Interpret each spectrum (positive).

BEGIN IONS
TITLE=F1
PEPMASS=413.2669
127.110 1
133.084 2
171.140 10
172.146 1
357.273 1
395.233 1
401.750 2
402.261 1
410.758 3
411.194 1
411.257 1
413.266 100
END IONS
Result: Ion formula probably C24H38NaO4+. This scan alone may not settle the call. Retention 300 s.

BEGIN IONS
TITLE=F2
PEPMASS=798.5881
309.257 29 C23H33+
310.261 7
337.254 8
355.264 35 C24H35O2+
356.267 7
373.275 53 C24H37O3+
374.278 13
391.285 74 C24H39O4+
392.288 24
408.311 29 C24H42NO4+
409.314 11
413.267 100 C26H37O4+
414.269 10
431.278 4 C26H39O5+
605.398 5
605.896 4
END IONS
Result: Ion formula probably C48H80NO8+. Another ion of the same compound would help confirm this. Retention 301 s.

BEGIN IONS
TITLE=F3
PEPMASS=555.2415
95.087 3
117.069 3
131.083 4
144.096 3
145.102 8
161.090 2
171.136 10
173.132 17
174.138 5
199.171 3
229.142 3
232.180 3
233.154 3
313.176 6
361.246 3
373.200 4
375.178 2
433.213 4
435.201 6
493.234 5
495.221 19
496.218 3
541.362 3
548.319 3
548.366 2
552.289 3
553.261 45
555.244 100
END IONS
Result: Ion formula probably C25H40NaO12+. Another ion of the same compound would help confirm this. Retention 302 s.

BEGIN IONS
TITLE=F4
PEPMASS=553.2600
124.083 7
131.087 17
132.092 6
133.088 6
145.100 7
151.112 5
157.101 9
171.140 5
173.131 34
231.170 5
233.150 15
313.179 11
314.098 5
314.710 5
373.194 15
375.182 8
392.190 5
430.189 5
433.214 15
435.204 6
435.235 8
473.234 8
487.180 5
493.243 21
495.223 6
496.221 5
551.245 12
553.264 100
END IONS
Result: Ion formula probably C26H42NaO11+. This scan alone may not settle the call. Retention 303 s.

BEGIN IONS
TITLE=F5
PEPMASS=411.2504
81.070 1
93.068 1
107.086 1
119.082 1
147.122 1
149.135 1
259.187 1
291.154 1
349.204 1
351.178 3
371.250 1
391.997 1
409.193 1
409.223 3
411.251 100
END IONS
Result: Ion formula probably C24H36NaO4+. This scan alone may not settle the call. Retention 304 s.

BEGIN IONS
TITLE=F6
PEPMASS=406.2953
121.104 6
134.097 4
147.118 19
149.132 10 C11H17+
157.100 4
159.117 8 C12H15+
169.102 4
171.120 6
199.147 7 C15H19+
211.148 4
213.163 6 C16H21+
231.175 6
267.194 4
269.169 6
307.246 11
325.254 40 C23H33O+ (loss of CH7NO3)
326.253 7
329.197 6
335.239 9
352.261 7
353.245 20
370.278 8
371.259 100 C24H35O3+ (loss of H2O + NH3)
372.263 22
388.286 5 C24H38NO3+ (loss of H2O)
389.269 61 C24H37O4+ (loss of NH3)
390.271 9
406.297 16 C24H40NO4+ (precursor)
END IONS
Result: Ion formula C24H40NO4+; adduct and structure open. This scan alone may not settle the call. Retention 304 s.
Possible structures for C24H36O4 [M+NH4]+ (probability): 3,12-Diketocholanic acid, CC(CCC(=O)O)C1CCC2C3CCC4CC(=O)CCC4(C)C3CC(=O)C12C 22% | 7alpha-hydroxy-3-oxochol-4-en-24-oate, CC(CCC(=O)O)C1CCC2C3C(O)CC4=CC(=O)CCC4(C)C3CCC12C 11% | 3beta-Hydroxy-11-oxo-5beta-chol-8-en-24-oic Acid, CC(CCC(=O)O)C1CCC2C3=C(C(=O)CC21C)C1(C)CCC(O)CC1CC3 4% | 3,6-Diketocholanic acid, CC(CCC(=O)O)C1CCC2C3CC(=O)C4CC(=O)CCC4(C)C3CCC12C 4% | 3beta-Hydroxy-7-oxochol-5-en-24-oic Acid, CC(CCC(=O)O)C1CCC2C3C(=O)C=C4CC(O)CCC4(C)C3CCC12C 3% | other 56%

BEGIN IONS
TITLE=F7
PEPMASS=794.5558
325.253 18 C23H33O+
353.247 6 C24H33O2+
371.259 39 C24H35O3+
372.260 10
389.269 30 C24H37O4+
390.273 8
406.295 36 C24H40NO4+
407.299 11
411.251 100
412.256 10
END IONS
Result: Ion formula probably C48H76NO8+. Another ion of the same compound would help confirm this. Retention 305 s.

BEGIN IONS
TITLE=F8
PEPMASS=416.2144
119.086 100 C9H11+
120.089 11
135.082 13
END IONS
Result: Ion formula probably C17H30N5O7+. The call may need more than this one scan. Retention 307 s.

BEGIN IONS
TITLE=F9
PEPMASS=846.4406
119.086 52 C9H11+
120.087 5
135.081 18 C9H11O+
163.088 4
251.177 4
281.138 22 C15H21O5+
282.148 5 C18H20NO2+
358.160 3
415.156 7
415.211 100 C24H31O6+
416.222 20 C27H30NO3+
417.212 4
432.238 21 C24H34NO6+
432.341 3
433.242 6
437.196 28 C26H29O6+
438.203 6
484.261 4
488.166 4
551.317 4
622.375 4
694.381 3
707.340 4
739.490 6
799.372 3
829.215 7
843.361 7
843.402 5
END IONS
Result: Ion formula probably C48H64NO12+. Another ion of the same compound would help confirm this. Retention 307 s.

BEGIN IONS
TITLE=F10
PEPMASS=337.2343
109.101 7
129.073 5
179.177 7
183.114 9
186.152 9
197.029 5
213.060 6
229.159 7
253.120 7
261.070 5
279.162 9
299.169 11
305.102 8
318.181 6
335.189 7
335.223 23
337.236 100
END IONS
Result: Ion formula probably C18H34NaO4+. Another ion of the same compound would help confirm this. Retention 309 s.

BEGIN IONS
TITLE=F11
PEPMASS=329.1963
79.055 9 C6H7+
81.075 6
83.083 5
84.046 4
93.073 9
99.040 4
105.069 3
107.084 26
109.103 5
119.085 5 C9H11+
121.102 4
122.108 3
123.123 5
130.049 11
133.086 5
135.115 4
147.082 5
149.106 4
149.132 100 C11H17+
150.136 8
160.093 3
183.174 4 C12H23O+
190.167 5
207.176 3
209.158 4
221.135 5
229.203 4
319.716 4
END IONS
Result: Ion C17H29O6+, likely [M+H]+ of C17H28O6; structure open. This scan alone may not settle the call. Retention 309 s.

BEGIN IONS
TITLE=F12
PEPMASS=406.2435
93.069 4
107.086 9 C8H11+
121.103 4
147.113 3
149.132 100 C11H17+
150.135 7
155.105 4
269.173 15
327.217 3
329.197 38
330.200 5
330.242 5
END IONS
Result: Ion formula probably C19H36NO8+. This scan alone may not settle the call. Retention 311 s.

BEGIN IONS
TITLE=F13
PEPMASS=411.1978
79.056 2
107.084 5
108.091 1
123.084 1
149.133 20 C11H17+
155.076 1
157.103 1
171.099 1 C7H16NaO3+
185.802 2
246.120 1
251.121 1
251.882 1
271.217 2
291.155 8
292.153 2
292.196 2
307.163 1
329.194 2 C15H30NaO6+ (loss of C4H2O2)
349.196 3
351.177 21 C17H28NaO6+ (loss of C2H4O2)
352.138 1
352.181 3
379.988 1
386.209 1
387.156 2
393.260 1
409.215 9
411.199 100 C19H32NaO8+ (precursor)
END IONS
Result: Ion formula C19H32NaO8+; adduct and structure open. This scan alone may not settle the call. Retention 312 s.

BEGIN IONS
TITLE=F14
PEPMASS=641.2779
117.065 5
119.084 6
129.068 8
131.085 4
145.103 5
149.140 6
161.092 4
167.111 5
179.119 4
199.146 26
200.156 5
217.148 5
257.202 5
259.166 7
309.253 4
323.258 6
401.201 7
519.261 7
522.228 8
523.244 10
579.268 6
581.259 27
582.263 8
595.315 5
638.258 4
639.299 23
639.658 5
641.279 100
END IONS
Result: Ion formula probably C29H46NaO14+. Retention 312 s.

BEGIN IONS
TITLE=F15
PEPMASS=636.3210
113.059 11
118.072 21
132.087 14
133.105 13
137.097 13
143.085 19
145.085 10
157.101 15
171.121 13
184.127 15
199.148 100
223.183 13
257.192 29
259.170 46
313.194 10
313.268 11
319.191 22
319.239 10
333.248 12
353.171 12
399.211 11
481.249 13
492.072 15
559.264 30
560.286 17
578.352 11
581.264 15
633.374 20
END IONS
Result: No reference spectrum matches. Formula: undetermined. Low-mass fragments fit 157.101 C12H13+, 143.085 C11H11+. Retention 312 s.

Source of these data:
Sample origin: Homo sapiens
Mass spectrometer: maXis
Study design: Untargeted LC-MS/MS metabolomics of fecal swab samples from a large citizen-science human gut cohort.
Material: feces
Extract: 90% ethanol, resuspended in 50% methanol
Clinical group: healthy
Title: AmericanGut3K dataset
Tags: Fecal
